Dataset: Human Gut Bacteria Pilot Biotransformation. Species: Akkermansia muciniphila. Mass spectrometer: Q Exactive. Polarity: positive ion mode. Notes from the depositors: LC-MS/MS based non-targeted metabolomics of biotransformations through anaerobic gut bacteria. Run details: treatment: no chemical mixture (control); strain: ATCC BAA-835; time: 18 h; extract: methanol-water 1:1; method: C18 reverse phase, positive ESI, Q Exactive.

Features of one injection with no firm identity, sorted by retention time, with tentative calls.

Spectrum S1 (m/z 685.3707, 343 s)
+++ (>40%): 70.0661 [C4H8N+] | ++ (10-40%): 128.0823 [C5H10N3O+], 229.1552 [C11H21N2O3+] | + (<10%): 72.0817, 86.0608 [C4H8NO+], 86.0973 [C5H12N+], 91.8864, 91.8916, 110.0720, 111.0561, 115.0872, 116.0713, 120.0816 [C8H10N+], 127.0868 [C6H11N2O+], 153.0663, 155.0822, 156.0778, 167.0932, 183.1499, 195.0885, 208.1083, 217.1348 [C13H17N2O+], 230.1156, 247.1201, 250.1193, 265.1301, 293.1261, 369.1935
Ion formula probably C33H49N8O8+.

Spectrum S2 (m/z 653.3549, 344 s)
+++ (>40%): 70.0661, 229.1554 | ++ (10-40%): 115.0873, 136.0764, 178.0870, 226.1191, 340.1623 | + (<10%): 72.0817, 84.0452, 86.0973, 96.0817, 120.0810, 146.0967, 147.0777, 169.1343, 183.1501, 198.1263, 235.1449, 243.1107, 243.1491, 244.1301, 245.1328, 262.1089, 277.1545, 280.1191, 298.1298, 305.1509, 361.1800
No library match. No confident formula. By mass alone: 136.0764 C8H10NO+, 115.0873 C5H11N2O+.

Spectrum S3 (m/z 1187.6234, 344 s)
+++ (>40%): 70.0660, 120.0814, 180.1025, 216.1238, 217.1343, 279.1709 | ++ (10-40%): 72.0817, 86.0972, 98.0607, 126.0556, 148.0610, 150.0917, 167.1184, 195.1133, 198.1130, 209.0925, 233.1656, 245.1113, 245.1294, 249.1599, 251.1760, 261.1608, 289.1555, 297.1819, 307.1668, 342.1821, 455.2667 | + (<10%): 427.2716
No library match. No confident formula. By mass alone: 167.1184 C9H15N2O+, 150.0917 C9H12NO+, 148.0610 C5H10NO4+, 126.0556 C6H8NO2+, 120.0814 C8H10N+, 98.0607 C5H8NO+, 86.0972 C5H12N+.

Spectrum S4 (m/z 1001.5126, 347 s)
+++ (>40%): 70.0661 [C4H8N+], 155.0820 [C7H11N2O2+], 183.1499 [C10H19N2O+] | ++ (10-40%): 120.0814 [C8H10N+], 136.0763 [C8H10NO+], 217.1339 [C13H17N2O+], 230.1143 [C9H16N3O4+], 233.1292 [C13H17N2O2+], 252.1351 [C12H18N3O3+], 337.2243 | + (<10%): 86.0973, 91.8876, 98.0606, 115.0872, 127.0871 [C6H11N2O+], 133.0611, 183.0769, 204.1386, 211.1440, 212.1028, 213.0877 [C9H13N2O4+], 240.1717 [C12H22N3O2+], 245.1291 [C14H17N2O2+], 252.1112, 261.1243 [C14H17N2O3+], 301.1912, 365.2185, 390.1822
Tentatively CCC(C)C(NC(=O)C1CCCN1C(=O)CNC(=O)C1CCCN1C(=O)C(Cc1ccccc1)NC(=O)C1CCCN1C(=O)C(N)Cc1ccc(O)cc1)C(=O)N1CCCC1C(=O)NC(CC(N)=O)C(=O)O or a related isomer (C50H68N10O12, [M+H]+).
Ranked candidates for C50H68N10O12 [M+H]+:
- CCC(C)C(NC(=O)C1CCCN1C(=O)CNC(=O)C1CCCN1C(=O)C(Cc1ccccc1)NC(=O)C1CCCN1C(=O)C(N)Cc1ccc(O)cc1)C(=O)N1CCCC1C(=O)NC(CC(N)=O)C(=O)O 41%
- other 59%

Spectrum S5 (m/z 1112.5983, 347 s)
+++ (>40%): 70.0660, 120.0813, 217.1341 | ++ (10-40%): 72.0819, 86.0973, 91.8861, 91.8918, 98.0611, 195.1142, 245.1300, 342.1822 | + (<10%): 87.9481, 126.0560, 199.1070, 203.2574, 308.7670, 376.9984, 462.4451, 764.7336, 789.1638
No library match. No confident formula. By mass alone: 126.0560 C6H8NO2+, 120.0813 C8H10N+, 86.0973 C5H12N+.

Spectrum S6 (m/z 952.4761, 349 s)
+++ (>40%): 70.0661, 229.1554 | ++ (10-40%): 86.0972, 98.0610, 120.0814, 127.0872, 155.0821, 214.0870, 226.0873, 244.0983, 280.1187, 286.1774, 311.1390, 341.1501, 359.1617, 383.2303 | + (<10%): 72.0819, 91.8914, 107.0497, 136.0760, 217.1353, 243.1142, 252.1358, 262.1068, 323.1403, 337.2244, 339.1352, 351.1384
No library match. No confident formula. By mass alone: 155.0821 C7H11N2O2+, 136.0760 C8H10NO+, 127.0872 C6H11N2O+, 120.0814 C8H10N+, 107.0497 C7H7O+, 98.0610 C5H8NO+, 86.0972 C5H12N+.

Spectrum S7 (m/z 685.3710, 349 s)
+++ (>40%): 70.0661 [C4H8N+] | ++ (10-40%): 86.0972 [C5H12N+], 128.0821 [C5H10N3O+], 229.1553 [C11H21N2O3+] | + (<10%): 71.0696, 72.0817 [C4H10N+], 86.0611, 91.8898, 116.0711, 120.0815 [C8H10N+], 127.0871 [C6H11N2O+], 128.0739, 139.1153, 147.0767, 155.0825 [C7H11N2O2+], 156.0777, 183.1510, 195.0887, 217.1334, 230.1150, 247.1209, 265.1298, 329.3717, 369.1939, 476.7112
Ion formula probably C33H49N8O8+.

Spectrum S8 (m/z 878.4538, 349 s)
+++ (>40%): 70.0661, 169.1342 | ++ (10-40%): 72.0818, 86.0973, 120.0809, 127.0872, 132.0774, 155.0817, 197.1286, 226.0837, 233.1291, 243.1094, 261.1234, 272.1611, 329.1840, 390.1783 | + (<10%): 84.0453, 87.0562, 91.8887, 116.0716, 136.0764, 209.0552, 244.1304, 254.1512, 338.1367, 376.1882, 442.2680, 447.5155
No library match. No confident formula. By mass alone: 169.1342 C9H17N2O+, 155.0817 C7H11N2O2+, 136.0764 C8H10NO+, 127.0872 C6H11N2O+, 120.0809 C8H10N+, 86.0973 C5H12N+.

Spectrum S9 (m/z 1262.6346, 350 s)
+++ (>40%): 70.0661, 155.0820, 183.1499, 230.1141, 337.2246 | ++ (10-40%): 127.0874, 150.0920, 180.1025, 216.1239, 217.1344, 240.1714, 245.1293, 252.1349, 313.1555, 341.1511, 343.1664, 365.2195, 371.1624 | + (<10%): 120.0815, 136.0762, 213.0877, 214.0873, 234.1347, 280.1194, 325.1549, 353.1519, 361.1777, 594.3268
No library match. No confident formula. By mass alone: 155.0820 C7H11N2O2+, 150.0920 C9H12NO+, 136.0762 C8H10NO+, 127.0874 C6H11N2O+, 120.0815 C8H10N+.

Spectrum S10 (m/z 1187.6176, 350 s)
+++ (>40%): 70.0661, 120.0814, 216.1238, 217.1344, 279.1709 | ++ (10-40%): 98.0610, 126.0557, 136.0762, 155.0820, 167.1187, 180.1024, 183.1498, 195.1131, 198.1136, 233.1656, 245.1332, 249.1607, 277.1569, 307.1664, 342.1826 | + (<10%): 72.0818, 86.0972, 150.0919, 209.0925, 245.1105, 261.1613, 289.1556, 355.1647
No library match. No confident formula. By mass alone: 167.1187 C9H15N2O+, 155.0820 C7H11N2O2+, 150.0919 C9H12NO+, 136.0762 C8H10NO+, 126.0557 C6H8NO2+, 120.0814 C8H10N+, 98.0610 C5H8NO+, 86.0972 C5H12N+.

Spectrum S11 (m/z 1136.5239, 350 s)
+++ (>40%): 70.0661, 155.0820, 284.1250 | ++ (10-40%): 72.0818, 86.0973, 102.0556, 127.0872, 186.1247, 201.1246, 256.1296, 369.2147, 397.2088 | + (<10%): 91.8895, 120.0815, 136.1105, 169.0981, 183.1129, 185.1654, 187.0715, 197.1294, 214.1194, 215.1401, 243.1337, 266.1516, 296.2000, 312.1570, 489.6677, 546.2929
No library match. No confident formula. By mass alone: 155.0820 C7H11N2O2+, 127.0872 C6H11N2O+, 102.0556 C4H8NO2+, 86.0973 C5H12N+.

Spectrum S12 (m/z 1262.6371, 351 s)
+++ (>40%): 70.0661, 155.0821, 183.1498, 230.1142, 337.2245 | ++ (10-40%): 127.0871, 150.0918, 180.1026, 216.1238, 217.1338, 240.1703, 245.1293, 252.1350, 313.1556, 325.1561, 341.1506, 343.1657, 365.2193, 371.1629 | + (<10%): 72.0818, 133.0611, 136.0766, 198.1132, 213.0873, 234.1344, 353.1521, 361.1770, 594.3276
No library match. No confident formula. By mass alone: 155.0821 C7H11N2O2+, 150.0918 C9H12NO+, 136.0766 C8H10NO+, 127.0871 C6H11N2O+.

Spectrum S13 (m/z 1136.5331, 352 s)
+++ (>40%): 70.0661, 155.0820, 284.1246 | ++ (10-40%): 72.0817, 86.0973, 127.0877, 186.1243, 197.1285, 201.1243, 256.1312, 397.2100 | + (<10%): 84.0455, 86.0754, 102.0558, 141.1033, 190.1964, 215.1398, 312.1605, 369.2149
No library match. No confident formula. By mass alone: 155.0820 C7H11N2O2+, 141.1033 C7H13N2O+, 127.0877 C6H11N2O+, 102.0558 C4H8NO2+, 86.0973 C5H12N+.

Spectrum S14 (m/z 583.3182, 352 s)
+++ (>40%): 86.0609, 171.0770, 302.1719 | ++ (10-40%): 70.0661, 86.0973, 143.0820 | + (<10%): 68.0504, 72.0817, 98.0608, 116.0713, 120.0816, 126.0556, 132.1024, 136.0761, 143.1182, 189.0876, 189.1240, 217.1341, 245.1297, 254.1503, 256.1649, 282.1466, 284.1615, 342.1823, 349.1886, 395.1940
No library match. No confident formula. By mass alone: 171.0770 C7H11N2O3+, 143.0820 C6H11N2O2+, 86.0973 C5H12N+, 86.0609 C4H8NO+.

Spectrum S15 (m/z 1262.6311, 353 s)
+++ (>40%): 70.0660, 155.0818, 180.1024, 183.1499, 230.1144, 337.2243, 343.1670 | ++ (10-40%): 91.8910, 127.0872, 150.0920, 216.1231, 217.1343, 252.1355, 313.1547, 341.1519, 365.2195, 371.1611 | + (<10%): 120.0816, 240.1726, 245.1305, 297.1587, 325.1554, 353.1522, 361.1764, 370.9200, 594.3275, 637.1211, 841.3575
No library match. No confident formula. By mass alone: 155.0818 C7H11N2O2+, 150.0920 C9H12NO+, 127.0872 C6H11N2O+, 120.0816 C8H10N+.
